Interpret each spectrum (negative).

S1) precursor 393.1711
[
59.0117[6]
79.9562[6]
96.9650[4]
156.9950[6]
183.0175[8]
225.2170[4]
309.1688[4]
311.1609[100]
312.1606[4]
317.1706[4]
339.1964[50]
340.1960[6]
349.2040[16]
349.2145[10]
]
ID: [M-H+HCOONa]- of C18H30O3S; a weak lead is Dodecylbenzenesulfonic acid, CCCCCCCCCCCCc1ccc(S(=O)(=O)O)cc1 or something close to it. This ion alone may not settle the call. Confidence 0.65. RT 26 s.
Peak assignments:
- m/z 156.9950 C4H6NaO3S-

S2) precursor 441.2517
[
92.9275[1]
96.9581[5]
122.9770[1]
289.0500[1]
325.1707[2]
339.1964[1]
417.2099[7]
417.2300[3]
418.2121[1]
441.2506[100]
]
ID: Best ion formula, uncertain: C20H41O8S-. This ion alone may not settle the call. RT 26 s.

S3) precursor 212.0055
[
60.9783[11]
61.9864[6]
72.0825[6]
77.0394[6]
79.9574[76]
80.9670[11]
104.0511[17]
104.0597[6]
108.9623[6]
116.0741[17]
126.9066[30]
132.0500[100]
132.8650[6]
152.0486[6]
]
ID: Precursor loses SO3 to 132.0500. Tentative formulas, best first: C5H10NO4S2- 0.15. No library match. RT 27 s.

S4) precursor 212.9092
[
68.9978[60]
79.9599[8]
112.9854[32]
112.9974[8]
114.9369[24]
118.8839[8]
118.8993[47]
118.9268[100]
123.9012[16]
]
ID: Likely inorganic or metal-containing ion. Confidence 0.80. RT 28 s.

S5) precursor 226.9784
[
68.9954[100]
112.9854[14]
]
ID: The ion is C4HF6O4-. Confidence 0.95. RT 28 s.
Peak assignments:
- m/z 112.9854 C2F3O2-
- m/z 68.9954 CF3-
Possible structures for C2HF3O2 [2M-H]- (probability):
- 0.30 Trifluoroacetic acid, O=C(O)C(F)(F)F
- 0.70 something else

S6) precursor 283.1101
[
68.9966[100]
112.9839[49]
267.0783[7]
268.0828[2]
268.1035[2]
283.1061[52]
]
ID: Best ion formula, uncertain: C16H15N2O3-. This scan alone may not settle the call. Much of the strong signal is not assigned to this ion. RT 28 s.

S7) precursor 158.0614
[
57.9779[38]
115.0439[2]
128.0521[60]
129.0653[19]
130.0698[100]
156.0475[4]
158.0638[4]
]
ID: Likely formula C10H9NO ([M-H]-, ion C10H8NO-). RT 30 s.

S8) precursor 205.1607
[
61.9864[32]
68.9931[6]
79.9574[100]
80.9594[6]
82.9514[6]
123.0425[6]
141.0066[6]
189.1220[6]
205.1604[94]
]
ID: The ion is C14H21O-. This scan alone may not settle the call. Much of the strong signal is not assigned to this ion. The spectrum may be mixed. RT 30 s.

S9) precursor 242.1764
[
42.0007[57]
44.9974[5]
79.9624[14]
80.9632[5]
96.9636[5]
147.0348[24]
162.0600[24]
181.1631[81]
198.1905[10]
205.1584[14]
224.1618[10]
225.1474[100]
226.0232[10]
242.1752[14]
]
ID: Best ion formula, uncertain: C13H24NO3-. This spectrum alone may not be enough to confirm it. Much of the strong signal is not assigned to this ion. RT 30 s.

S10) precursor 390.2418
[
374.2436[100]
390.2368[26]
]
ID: Tentative formulas, best first: C19H37NO5P- 0.16. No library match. RT 30 s.

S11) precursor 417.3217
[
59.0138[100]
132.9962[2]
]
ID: The ion is C23H45O6-. This scan alone may not settle the call. Confidence 0.96. RT 30 s.
Peak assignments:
- m/z 59.0138 C2H3O2-

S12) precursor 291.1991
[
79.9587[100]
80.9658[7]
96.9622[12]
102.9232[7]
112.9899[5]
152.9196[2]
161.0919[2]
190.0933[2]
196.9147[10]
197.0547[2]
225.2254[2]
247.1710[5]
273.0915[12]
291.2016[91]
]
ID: Best ion formula, uncertain: C15H31O3S-. This ion alone may not settle the call. Confidence 0.73. RT 30 s.
Peak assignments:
- m/z 291.2016 precursor
- m/z 80.9658 HO3S-

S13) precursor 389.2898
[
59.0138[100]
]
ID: Best ion formula, uncertain: C21H41O6-. This scan alone may not settle the call. Confidence 0.85. RT 30 s.
Peak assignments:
- m/z 59.0138 C2H3O2-

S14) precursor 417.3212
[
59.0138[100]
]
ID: The ion is C23H45O6-. This scan alone may not settle the call. Confidence 0.96. RT 31 s.
Peak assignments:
- m/z 59.0138 C2H3O2-

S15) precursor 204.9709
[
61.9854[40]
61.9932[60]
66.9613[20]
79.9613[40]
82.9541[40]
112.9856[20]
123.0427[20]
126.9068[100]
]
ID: Likely inorganic or metal-containing ion. Confidence 0.65. RT 31 s.

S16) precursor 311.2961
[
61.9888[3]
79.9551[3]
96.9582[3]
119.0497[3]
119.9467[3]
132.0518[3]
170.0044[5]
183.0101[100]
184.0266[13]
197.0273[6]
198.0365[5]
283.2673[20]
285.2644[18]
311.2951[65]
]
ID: Best ion formula, uncertain: C20H39O2-. This scan alone may not settle the call. The spectrum may be mixed. RT 31 s.

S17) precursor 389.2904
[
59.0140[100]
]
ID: Best ion formula, uncertain: C21H41O6-. This scan alone may not settle the call. Confidence 0.85. RT 31 s.
Peak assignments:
- m/z 59.0140 C2H3O2-

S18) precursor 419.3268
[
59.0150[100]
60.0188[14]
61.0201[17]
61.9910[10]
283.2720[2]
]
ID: Best ion formula, uncertain: C23H45O6-. What was isolated is the M+2 isotope of that ion. Confidence 0.78. RT 31 s.

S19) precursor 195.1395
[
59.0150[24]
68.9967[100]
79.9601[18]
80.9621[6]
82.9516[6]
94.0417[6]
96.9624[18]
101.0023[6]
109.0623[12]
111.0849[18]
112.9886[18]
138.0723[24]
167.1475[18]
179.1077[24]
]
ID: Likely formula C12H20O2 ([M-H]-, ion C12H19O2-). RT 32 s.

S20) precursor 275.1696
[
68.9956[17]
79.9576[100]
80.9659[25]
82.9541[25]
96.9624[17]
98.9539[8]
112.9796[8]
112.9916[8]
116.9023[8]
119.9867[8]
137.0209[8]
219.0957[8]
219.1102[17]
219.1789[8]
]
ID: Best ion formula, uncertain: C14H27O3S-. This ion alone may not settle the call. Confidence 0.50. RT 32 s.
Peak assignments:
- m/z 219.1789 C12H27OS-
- m/z 80.9659 HO3S-

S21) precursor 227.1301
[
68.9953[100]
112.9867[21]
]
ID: Best ion formula, uncertain: C12H19O4-. Much of the strong signal is not assigned to this ion. The spectrum may be mixed. RT 33 s.

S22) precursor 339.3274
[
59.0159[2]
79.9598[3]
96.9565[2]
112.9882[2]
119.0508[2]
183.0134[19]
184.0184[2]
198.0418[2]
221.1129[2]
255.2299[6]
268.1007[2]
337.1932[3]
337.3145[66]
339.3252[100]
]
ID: Likely formula C22H44O2 ([M-H]-, ion C22H43O2-). The spectrum may be mixed. RT 33 s.

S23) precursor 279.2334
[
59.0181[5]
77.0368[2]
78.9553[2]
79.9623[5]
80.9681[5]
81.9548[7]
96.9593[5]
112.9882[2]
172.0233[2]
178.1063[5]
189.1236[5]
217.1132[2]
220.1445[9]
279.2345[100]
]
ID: Best ion formula, uncertain: C18H31O2-. This scan alone may not settle the call. RT 33 s.

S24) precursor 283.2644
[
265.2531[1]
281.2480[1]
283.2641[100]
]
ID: Likely formula C18H36O2 ([M-H]-, ion C18H35O2-). RT 33 s.

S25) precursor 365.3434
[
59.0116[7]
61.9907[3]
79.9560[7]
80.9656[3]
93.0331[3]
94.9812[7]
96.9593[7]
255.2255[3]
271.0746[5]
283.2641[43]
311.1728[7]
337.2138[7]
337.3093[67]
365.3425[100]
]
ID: Best ion formula, uncertain: C24H45O2-. Class: Fatty Acyls. Confidence 0.71. RT 33 s.
Peak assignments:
- m/z 365.3425 precursor
- m/z 337.3093 C22H41O2-
- m/z 283.2641 C18H35O2-

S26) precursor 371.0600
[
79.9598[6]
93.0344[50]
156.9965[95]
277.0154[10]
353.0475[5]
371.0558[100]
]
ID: Tentative formulas, best first: C19H15O6S- 0.79. The first would be C19H16O6S as [M-H]-. If C19H15O6S-: fragments: 353.0475 C19H13O5S-, 156.9965 C6H5O3S-, 93.0344 C6H5O-. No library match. RT 33 s.

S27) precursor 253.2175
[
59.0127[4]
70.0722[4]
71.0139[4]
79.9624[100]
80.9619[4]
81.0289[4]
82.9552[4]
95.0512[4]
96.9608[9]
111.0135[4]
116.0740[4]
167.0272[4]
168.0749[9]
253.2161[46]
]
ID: Best ion formula, uncertain: C16H29O2-. This scan alone may not settle the call. Much of the strong signal is not assigned to this ion. RT 34 s.

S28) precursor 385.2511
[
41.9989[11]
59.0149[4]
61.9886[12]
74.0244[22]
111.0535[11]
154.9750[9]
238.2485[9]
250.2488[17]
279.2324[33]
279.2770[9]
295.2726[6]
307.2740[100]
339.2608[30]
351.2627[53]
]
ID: The ion is C20H37N2O3S-. Class: Carboxylic acids and derivatives. This scan alone may not settle the call. Confidence 0.92. RT 34 s.
Peak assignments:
- m/z 351.2627 C20H35N2O3-
- m/z 307.2740 C19H35N2O-
- m/z 279.2324 C18H31O2-
- m/z 74.0244 C2H4NO2-
- m/z 59.0149 C2H3O2-
- m/z 41.9989 CNO-

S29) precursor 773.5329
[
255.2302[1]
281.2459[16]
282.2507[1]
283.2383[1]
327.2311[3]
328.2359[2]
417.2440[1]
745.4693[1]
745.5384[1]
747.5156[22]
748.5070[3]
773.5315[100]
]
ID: Best ion formula, uncertain: C42H78O10P-. Confidence 0.65. RT 34 s.
Peak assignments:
- m/z 773.5315 precursor
- m/z 747.5156 C40H76O10P-

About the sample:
Organism: Homo sapiens
Acquired on: ABI Sciex 6600 TripleTOF
Preparation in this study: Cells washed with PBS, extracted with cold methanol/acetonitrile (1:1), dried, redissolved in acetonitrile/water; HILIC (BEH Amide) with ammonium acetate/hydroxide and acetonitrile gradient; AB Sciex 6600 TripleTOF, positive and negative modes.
Sample metadata: strain: PLC/PRF/5 (PLC) hepatocellular carcinoma cell line; material: Cultured cells; genotype: wild type; chromatography: HILIC; ACQUITY UPLC BEH Amide (100 x 2.1mm,1.7um)
Data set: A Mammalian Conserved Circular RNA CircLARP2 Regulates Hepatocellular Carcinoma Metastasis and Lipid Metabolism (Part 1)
